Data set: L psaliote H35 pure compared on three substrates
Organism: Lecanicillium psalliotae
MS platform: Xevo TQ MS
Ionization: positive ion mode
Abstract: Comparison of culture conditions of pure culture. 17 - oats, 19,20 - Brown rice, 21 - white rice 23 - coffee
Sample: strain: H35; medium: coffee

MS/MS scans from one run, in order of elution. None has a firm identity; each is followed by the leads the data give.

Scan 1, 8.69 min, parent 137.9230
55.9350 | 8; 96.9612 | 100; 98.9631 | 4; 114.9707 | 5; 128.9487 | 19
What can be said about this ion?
Likely inorganic or metal-containing ion. (p = 0.80)

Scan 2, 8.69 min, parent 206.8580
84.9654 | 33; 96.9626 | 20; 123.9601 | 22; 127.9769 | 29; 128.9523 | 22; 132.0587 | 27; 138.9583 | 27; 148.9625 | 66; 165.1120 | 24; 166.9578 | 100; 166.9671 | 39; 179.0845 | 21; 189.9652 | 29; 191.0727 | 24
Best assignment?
Likely inorganic or metal-containing ion. (p = 0.65)

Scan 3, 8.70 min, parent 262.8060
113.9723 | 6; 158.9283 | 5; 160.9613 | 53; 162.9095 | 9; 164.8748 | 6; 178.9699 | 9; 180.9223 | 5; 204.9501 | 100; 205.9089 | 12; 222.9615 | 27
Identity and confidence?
Likely inorganic or metal-containing ion. (p = 0.80)

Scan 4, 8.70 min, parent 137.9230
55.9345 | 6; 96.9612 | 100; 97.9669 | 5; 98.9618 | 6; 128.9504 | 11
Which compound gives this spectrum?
Likely inorganic or metal-containing ion. (p = 0.80)

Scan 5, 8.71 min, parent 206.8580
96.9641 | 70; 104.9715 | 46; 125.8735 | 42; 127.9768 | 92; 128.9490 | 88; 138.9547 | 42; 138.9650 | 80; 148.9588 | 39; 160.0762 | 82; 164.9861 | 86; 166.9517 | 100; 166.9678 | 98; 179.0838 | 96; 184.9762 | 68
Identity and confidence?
Likely inorganic or metal-containing ion. (p = 0.65)

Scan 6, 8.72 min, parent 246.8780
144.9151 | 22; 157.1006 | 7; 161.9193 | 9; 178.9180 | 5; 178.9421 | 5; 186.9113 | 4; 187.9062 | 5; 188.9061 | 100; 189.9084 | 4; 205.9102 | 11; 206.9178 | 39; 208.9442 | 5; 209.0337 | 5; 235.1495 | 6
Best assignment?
Likely inorganic or metal-containing ion. (p = 0.80)

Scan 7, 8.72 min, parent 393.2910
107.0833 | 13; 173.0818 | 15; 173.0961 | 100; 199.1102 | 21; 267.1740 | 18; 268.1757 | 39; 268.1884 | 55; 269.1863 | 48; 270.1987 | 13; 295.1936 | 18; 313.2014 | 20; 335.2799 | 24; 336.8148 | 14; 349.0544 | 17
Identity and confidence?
Best ion formula, uncertain: C26H37N2O+.

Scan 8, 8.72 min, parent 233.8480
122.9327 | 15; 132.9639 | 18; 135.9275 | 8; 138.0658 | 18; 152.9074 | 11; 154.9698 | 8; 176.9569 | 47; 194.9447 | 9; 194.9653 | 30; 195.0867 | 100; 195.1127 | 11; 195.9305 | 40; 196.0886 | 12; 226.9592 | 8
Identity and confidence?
Best ion formula, uncertain: C4BrCl2NNa+. A better scan would help confirm this. Some main peaks are unassigned, so the spectrum may be mixed.

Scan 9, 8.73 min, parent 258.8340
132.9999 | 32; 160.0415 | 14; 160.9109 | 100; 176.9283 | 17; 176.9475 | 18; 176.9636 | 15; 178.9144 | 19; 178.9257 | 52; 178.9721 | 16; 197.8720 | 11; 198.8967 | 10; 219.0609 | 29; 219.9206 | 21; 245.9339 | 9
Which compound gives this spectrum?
Likely inorganic or metal-containing ion. (p = 0.65)

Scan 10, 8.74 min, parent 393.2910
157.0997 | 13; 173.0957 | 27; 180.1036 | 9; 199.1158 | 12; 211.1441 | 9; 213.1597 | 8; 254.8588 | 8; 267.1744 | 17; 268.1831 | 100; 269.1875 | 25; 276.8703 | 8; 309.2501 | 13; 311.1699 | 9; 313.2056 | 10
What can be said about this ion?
Best ion formula, uncertain: C26H37N2O+. (p = 0.60).
Assigned peaks: 173.0957 C12H13O+; 267.1744 C19H23O+; 268.1831 C19H24O+•

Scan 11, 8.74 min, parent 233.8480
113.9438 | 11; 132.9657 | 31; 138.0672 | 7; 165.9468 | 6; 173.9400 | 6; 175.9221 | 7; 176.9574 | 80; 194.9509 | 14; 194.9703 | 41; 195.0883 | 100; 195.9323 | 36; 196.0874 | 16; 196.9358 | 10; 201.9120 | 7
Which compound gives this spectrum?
Likely inorganic or metal-containing ion. (p = 0.65)

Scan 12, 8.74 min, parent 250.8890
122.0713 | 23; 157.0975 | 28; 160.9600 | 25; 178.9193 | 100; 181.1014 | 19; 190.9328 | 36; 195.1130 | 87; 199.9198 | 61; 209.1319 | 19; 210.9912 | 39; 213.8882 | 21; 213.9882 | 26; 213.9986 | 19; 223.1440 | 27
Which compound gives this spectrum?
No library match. No confident formula.

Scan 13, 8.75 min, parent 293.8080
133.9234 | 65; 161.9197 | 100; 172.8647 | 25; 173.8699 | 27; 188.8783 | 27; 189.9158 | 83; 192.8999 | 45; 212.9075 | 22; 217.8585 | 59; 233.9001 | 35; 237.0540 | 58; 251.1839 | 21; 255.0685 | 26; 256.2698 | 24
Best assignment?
Likely inorganic or metal-containing ion. (p = 0.65)

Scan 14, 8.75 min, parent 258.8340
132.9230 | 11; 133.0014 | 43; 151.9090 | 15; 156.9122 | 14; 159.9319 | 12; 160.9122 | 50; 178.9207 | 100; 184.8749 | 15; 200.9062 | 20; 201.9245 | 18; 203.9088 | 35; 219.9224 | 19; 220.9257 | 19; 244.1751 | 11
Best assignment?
Likely inorganic or metal-containing ion. (p = 0.65)

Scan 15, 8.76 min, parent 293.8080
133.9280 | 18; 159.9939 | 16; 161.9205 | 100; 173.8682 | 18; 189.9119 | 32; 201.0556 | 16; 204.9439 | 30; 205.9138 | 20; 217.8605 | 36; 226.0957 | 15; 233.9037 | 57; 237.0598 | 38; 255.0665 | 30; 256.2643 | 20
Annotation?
Likely inorganic or metal-containing ion. (p = 0.65)

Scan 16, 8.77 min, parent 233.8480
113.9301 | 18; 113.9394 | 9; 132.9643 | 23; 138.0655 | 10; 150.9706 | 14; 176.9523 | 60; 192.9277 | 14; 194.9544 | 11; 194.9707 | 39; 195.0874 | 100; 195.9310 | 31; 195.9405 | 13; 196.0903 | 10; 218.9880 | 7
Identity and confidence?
Likely inorganic or metal-containing ion. (p = 0.65)

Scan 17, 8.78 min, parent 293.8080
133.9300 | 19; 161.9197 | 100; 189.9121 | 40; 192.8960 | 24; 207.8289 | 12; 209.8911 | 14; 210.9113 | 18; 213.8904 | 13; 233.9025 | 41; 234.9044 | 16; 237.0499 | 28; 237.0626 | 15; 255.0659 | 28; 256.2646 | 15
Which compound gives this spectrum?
Likely inorganic or metal-containing ion. (p = 0.65)

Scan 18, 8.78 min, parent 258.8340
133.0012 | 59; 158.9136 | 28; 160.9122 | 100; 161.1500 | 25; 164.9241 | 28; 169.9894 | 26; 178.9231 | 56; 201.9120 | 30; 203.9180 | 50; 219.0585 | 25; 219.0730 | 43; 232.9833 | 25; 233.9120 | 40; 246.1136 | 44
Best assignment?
Likely inorganic or metal-containing ion. (p = 0.65)

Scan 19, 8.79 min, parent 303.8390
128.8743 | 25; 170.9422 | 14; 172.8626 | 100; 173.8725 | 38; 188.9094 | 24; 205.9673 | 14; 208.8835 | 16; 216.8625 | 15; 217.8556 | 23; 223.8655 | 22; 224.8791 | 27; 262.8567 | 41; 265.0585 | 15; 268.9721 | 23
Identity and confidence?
Likely inorganic or metal-containing ion. (p = 0.65)

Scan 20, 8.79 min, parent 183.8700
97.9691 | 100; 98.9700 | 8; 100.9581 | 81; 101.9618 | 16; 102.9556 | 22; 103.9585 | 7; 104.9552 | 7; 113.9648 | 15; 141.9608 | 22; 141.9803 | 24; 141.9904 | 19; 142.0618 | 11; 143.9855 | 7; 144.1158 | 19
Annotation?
Likely inorganic or metal-containing ion. (p = 0.80)

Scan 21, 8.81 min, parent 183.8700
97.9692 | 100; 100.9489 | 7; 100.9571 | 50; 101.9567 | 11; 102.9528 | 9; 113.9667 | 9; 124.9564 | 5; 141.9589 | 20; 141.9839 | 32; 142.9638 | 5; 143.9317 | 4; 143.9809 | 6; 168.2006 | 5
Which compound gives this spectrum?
Likely inorganic or metal-containing ion. (p = 0.80)

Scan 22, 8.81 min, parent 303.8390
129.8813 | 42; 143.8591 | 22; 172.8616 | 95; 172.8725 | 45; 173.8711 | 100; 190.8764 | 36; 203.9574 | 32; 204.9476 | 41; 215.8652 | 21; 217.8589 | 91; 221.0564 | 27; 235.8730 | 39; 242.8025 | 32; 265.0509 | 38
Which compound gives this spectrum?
Likely inorganic or metal-containing ion. (p = 0.65)

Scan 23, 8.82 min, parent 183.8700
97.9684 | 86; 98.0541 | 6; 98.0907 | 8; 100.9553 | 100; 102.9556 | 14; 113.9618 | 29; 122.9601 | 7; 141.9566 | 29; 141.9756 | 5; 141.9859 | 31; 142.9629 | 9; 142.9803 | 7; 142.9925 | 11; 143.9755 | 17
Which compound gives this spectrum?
Likely inorganic or metal-containing ion. (p = 0.80)

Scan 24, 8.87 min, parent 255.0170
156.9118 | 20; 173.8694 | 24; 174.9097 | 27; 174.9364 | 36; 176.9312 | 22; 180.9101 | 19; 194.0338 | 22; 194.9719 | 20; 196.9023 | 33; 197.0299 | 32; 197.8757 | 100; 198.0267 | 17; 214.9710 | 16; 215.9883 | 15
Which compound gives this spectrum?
Likely inorganic or metal-containing ion. (p = 0.65)

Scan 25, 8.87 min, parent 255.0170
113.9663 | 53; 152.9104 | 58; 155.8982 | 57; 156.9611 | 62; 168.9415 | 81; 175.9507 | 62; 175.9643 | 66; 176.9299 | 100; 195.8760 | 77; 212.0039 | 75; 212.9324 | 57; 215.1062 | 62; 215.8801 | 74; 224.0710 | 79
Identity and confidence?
Likely inorganic or metal-containing ion. (p = 0.65)

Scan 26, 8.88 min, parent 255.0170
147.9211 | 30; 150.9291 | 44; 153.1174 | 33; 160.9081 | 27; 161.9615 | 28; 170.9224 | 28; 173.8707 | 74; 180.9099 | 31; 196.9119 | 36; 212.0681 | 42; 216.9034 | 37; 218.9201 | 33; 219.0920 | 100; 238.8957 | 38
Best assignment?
Likely inorganic or metal-containing ion. (p = 0.65)
